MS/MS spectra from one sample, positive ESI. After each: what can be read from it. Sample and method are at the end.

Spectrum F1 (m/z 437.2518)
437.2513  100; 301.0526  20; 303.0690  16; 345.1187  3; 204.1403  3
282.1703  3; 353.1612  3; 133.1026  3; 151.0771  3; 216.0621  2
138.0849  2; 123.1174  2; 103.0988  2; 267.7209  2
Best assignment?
Tentative composition C22H38NaO7+. Another ion of the same compound would help confirm this. RT 242 s.

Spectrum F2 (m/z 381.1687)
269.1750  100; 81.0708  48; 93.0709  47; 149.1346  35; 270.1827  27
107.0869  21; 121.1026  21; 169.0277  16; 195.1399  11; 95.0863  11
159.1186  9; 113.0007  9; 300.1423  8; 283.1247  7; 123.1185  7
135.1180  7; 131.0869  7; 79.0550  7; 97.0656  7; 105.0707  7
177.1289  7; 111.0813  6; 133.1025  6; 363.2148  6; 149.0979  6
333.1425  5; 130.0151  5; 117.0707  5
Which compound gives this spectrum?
Small ions: 117.0707 C9H9+, 111.0813 C7H11O+, 105.0707 C8H9+, 95.0863 C7H11+, 79.0550 C6H7+. RT 240 s.

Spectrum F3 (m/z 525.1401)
331.0809  100 (C17H15O7+); 329.0654  88 (C17H13O7+); 525.1393  74 (C27H25O11+ (precursor)); 299.0543  54 (C16H11O6+); 284.0674  49 (C16H12O5+•)
330.0711  40; 151.0391  28 (C8H7O3+); 153.0184  24 (C7H5O4+); 312.0622  18 (C17H12O6+•); 332.0842  16
315.0500  16 (C16H11O7+); 178.0627  15 (C10H10O3+•); 241.0497  14 (C14H9O4+); 255.0649  12 (C15H11O4+); 256.0724  11 (C15H12O4+•)
316.0567  10 (C16H12O7+•); 300.0586  10; 285.0725  10; 196.0736  9; 287.0542  8 (C15H11O6+)
301.0740  6; 286.0508  6; 313.0734  6; 242.0568  5; 270.0546  5
269.0483  5; 495.1374  4; 311.0568  3
What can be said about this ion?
Likely formula C27H24O11 ([M+H]+, ion C27H25O11+). (p = 0.81). RT 237 s.
Ranked candidates for C27H24O11 [M+H]+: COc1cc(C(=O)C(CO)Oc2c(OC)cc(-c3cc(=O)c4c(O)cc(O)cc4o3)cc2OC)ccc1O (in silico), p=0.20; something else, p=0.80

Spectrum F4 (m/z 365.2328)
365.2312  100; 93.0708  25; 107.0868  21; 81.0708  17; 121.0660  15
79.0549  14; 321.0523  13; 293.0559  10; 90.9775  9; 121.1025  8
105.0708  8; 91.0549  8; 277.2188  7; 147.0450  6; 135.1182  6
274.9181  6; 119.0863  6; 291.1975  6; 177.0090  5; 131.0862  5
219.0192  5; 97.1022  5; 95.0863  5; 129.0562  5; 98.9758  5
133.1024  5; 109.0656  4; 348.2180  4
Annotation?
Ion formula C21H33O5+; adduct and structure open. This scan alone may not settle the call. RT 237 s.

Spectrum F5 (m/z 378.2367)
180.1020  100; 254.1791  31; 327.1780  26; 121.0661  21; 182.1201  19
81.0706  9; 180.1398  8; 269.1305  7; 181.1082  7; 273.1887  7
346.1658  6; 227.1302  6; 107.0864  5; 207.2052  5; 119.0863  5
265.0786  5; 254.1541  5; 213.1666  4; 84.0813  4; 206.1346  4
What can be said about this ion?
Small ions: 107.0864 C8H11+, 81.0706 C6H9+. RT 235 s.

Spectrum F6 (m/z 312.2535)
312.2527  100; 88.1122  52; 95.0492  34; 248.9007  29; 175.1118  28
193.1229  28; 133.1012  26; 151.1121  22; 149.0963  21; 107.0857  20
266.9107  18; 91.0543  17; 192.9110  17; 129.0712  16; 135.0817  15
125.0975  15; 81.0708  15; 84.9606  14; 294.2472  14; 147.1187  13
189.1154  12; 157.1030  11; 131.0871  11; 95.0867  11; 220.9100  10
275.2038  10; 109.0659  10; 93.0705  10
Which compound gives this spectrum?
Tentative composition C18H34NO3+. RT 235 s.

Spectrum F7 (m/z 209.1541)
84.9599  100; 95.0856  89 (C7H11+); 81.0701  89 (C6H9+); 143.9971  26; 192.1047  23
109.1013  23 (C8H13+); 107.0856  21 (C8H11+); 93.0700  20 (C7H9+); 102.9702  19; 149.1327  19 (C11H17+)
209.1569  16; 173.1328  15 (C13H17+); 154.0882  14; 85.9631  14; 145.0007  12
86.9557  11; 79.0544  11 (C6H7+); 105.0709  10 (C8H9+); 96.0898  10; 131.0872  9
125.9879  9; 109.0661  9; 120.9821  9; 191.1458  9; 149.0618  9
146.0316  9; 140.0726  9; 147.1185  9
Which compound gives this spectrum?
Ion formula C13H21O2+; adduct and structure open. (p = 0.93). RT 242 s.

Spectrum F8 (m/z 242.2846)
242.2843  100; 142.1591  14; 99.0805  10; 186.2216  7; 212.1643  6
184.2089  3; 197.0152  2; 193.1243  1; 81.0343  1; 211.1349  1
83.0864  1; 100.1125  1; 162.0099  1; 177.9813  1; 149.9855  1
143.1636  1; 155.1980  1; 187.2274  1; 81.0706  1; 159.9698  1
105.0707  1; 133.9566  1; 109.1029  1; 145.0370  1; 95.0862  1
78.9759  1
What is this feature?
Ion formula C16H36N+; adduct and structure open. RT 236 s.

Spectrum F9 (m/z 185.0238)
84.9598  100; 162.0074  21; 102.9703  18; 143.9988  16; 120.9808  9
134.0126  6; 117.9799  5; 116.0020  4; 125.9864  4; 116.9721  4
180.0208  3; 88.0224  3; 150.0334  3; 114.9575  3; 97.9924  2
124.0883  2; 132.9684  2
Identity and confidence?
Reads as calcium adduct ion (CaC5H9N2O3+). (p = 0.93). RT 237 s.

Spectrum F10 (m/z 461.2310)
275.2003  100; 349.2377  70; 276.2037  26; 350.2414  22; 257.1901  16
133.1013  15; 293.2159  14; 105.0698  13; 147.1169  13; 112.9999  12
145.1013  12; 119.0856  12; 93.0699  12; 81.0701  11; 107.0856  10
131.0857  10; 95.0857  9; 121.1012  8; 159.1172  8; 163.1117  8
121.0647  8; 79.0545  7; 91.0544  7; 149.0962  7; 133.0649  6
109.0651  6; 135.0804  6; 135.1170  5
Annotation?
Small ions: 163.1117 C11H15O+, 159.1172 C12H15+, 149.0962 C10H13O+, 147.1169 C11H15+, 145.1013 C11H13+, 135.1170 C10H15+, 135.0804 C9H11O+, 133.1013 C10H13+, 131.0857 C10H11+, 121.1012 C9H13+, 121.0647 C8H9O+, 119.0856 C9H11+, 109.0651 C7H9O+, 107.0856 C8H11+, 105.0698 C8H9+, 95.0857 C7H11+, 93.0699 C7H9+, 91.0544 C7H7+, 81.0701 C6H9+, 79.0545 C6H7+. RT 241 s.

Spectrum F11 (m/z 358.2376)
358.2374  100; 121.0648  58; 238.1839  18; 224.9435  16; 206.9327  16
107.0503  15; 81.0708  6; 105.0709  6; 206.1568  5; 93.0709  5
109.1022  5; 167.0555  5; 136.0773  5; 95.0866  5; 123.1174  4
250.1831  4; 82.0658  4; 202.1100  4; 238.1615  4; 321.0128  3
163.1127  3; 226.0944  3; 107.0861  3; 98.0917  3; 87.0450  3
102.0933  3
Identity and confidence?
Tentative composition C22H32NO3+. Another ion of the same compound would help confirm this. RT 236 s.

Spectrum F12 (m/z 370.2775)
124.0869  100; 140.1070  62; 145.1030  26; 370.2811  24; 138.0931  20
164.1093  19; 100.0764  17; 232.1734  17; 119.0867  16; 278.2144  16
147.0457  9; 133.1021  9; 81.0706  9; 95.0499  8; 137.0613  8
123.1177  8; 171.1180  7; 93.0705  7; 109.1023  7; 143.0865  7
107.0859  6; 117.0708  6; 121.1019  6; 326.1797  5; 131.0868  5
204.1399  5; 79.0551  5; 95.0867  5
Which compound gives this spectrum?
Small ions: 140.1070 C8H14NO+, 124.0869 C6H10N3+, 123.1177 C9H15+, 121.1019 C9H13+, 107.0859 C8H11+, 100.0764 C5H10NO+, 95.0499 C6H7O+, 93.0705 C7H9+, 81.0706 C6H9+. RT 237 s.

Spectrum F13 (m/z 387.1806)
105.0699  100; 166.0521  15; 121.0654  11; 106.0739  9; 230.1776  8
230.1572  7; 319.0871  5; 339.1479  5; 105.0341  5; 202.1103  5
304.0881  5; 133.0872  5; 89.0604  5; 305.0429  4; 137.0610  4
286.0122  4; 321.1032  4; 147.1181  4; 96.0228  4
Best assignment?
Small ions: 121.0654 C8H9O+, 105.0699 C8H9+. RT 239 s.

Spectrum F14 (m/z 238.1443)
178.1227  100 (C11H16NO+); 238.1438  75 (C13H20NO3+ (precursor)); 179.1261  13; 136.1120  4 (C9H14N+); 181.1226  4
137.0963  4; 109.0649  3
What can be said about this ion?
Likely formula C13H19NO3 ([M+H]+, ion C13H20NO3+). (p = 0.77). RT 240 s.

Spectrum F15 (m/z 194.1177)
194.1176  100 (C11H16NO2+ (precursor)); 135.0441  53 (C8H7O2+); 178.0500  14; 113.9637  11; 150.0551  10 (C8H8NO2+)
131.9742  6; 164.0707  5 (C9H10NO2+); 166.0499  5; 136.0475  5; 107.0492  4 (C7H7O+)
110.0600  2 (C6H8NO+); 95.0491  2; 149.9616  2; 109.9587  2; 89.0597  1
111.9681  1
What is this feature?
Likely formula C11H15NO2 ([M+H]+, ion C11H16NO2+). (p = 0.74). RT 234 s.

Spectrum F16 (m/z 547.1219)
547.1210  100 (C27H24NaO11+ (precursor)); 352.0557  57 (C17H13NaO7+•); 353.0602  19; 201.0523  18 (C10H10NaO3+); 218.0553  16 (C10H11NaO4+•)
187.0367  12 (C9H8NaO3+); 184.0733  12 (C9H12O4+•); 217.0492  2 (C12H9O4+); 219.0625  2; 354.0697  2
405.0651  2; 188.0419  2; 202.0574  2; 517.1181  1; 86.0970  1
146.0352  1; 529.1140  1
What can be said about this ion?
Likely formula C27H24O11 ([M+Na]+, ion C27H24NaO11+). This scan alone may not settle the call. (p = 0.89). RT 237 s.

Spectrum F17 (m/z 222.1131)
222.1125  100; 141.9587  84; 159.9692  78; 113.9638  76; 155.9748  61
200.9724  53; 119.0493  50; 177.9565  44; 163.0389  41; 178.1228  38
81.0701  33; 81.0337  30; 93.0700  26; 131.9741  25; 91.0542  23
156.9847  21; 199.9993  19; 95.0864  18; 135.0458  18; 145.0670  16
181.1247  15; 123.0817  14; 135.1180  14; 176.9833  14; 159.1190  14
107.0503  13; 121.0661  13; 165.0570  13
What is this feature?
Tentative composition C12H16NO3+. This scan alone may not settle the call. Much of the strong signal is not assigned to this ion. RT 238 s.

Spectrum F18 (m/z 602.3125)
455.2577  100 (C23H39N2O5S+); 170.1000  34 (C9H16NS+); 456.2604  31; 272.1185  26 (C18H14N3+); 352.2314  18 (C20H34NO2S+)
277.2156  12 (C18H29O2+); 273.1245  8; 457.2569  8; 370.2411  7 (C20H36NO3S+); 81.0700  7 (C6H9+)
231.0435  6; 335.2101  5; 216.0595  5 (C11H10N3S+); 209.1569  4; 95.0866  4 (C7H11+)
171.1049  4; 455.1988  4; 116.0176  3; 147.1187  3; 527.2861  3
179.0504  3; 162.0237  3; 107.0862  3; 165.1291  3; 334.2232  3
326.2161  3; 409.2545  2; 294.2451  2
Which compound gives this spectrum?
Tentative composition C28H48N3O9S+. Another ion of the same compound would help confirm this. (p = 0.52). RT 241 s.

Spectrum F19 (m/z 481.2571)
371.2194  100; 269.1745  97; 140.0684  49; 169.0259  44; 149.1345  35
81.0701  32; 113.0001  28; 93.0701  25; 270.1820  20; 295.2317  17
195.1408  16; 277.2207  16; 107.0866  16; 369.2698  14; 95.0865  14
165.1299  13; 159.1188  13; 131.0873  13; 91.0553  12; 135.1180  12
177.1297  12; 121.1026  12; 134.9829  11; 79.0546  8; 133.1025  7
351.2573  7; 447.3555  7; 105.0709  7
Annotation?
Small ions: 93.0701 C7H9+, 81.0701 C6H9+, 79.0546 C6H7+. RT 243 s.

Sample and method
Source: Zea mays with Bacillus subtilis
Mass spectrometer: Q-Exactive
Preparation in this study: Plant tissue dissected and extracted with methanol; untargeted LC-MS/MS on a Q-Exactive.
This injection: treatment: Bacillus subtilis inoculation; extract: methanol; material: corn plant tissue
Title: Corn-Bacillus Interaction V
Repository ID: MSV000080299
